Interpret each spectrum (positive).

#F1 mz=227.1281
55.0547 10.6 C4H7+ | 57.0704 8.1 C4H9+ | 67.0546 10.7 C5H7+ | 69.0702 11.9 C5H9+ | 81.0701 11.7 C6H9+ | 83.0858 14.9 C6H11+ | 90.9767 100.0 | 91.8910 8.3 | 95.0856 25.0 C7H11+ | 97.1013 11.9 C7H13+ | 99.0442 8.0 C5H7O2+ | 107.0857 11.7 C8H11+ | 109.0650 11.4 C7H9O+ | 109.1013 23.5 C8H13+ | 119.0859 8.7 C9H11+ | 121.1013 9.7 C9H13+ | 123.0807 15.2 C8H11O+ | 133.1016 6.3 C10H13+ (C2H6O4 lost) | 147.1171 7.9 C11H15+ (CH4O4 lost) | 149.0597 7.1 C9H9O2+ (C3H10O2 lost) | 149.1328 6.0 C11H17+ (CH2O4 lost) | 151.1120 8.9 C10H15O+ (C2H4O3 lost) | 158.9642 12.2 | 169.0858 5.6 C9H13O3+ (C3H6O lost) | 175.1482 11.1 | 184.2066 5.6 | 209.1535 17.5 | 227.1275 11.3 precursor.
What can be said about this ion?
Tentative composition C12H19O4+. May be an in-source fragment. Confidence 0.83. RT 4.0 min.

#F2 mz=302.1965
69.0703 10.5 C5H9+ | 81.0700 9.1 C6H9+ | 86.0965 8.6 | 90.9766 16.7 | 93.0698 6.8 C7H9+ | 95.0491 6.6 C6H7O+ | 95.0855 15.4 C7H11+ | 97.0650 17.6 C6H9O+ | 99.0441 22.7 C5H7O2+ | 99.0805 7.5 C6H11O+ | 101.0598 15.9 C5H9O2+ | 107.0855 11.4 C8H11+ | 111.0804 8.1 C7H11O+ | 113.0596 7.5 C6H9O2+ | 115.0755 7.0 C6H11O2+ | 121.1015 11.3 C9H13+ | 123.0806 16.5 C8H11O+ | 125.0964 11.5 C8H13O+ | 127.0756 16.9 C7H11O2+ | 141.0911 6.1 C8H13O2+ | 157.0859 11.5 C8H13O3+ | 166.0864 16.5 C9H12NO2+ | 167.1068 12.5 C10H15O2+ | 180.1021 6.5 | 243.1492 100.0 | 249.1851 10.8 | 261.1095 12.0 | 287.1393 6.5.
What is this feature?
C15H28NO5+; most likely C15H24O5 as [M+NH4]+. No structure assigned. A better scan would help confirm this. Confidence 0.89. RT 4.0 min.

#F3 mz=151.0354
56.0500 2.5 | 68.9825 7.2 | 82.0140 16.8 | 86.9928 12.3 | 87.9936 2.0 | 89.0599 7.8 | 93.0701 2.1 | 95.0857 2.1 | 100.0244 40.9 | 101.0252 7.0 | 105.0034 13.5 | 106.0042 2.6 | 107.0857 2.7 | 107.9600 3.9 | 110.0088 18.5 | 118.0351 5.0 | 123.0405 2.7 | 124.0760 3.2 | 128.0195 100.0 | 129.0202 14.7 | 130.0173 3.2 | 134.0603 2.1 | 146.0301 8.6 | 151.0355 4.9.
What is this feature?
Reads as magnesium adduct ion (MgC5H7N2O2+). Confidence 0.79. RT 3.9 min.

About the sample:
Organism: Homo sapiens
MS platform: Q Exactive
Study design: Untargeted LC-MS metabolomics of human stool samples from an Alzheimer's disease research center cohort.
Material: stool
Project: U19 Stanford ADRC Samples
MassIVE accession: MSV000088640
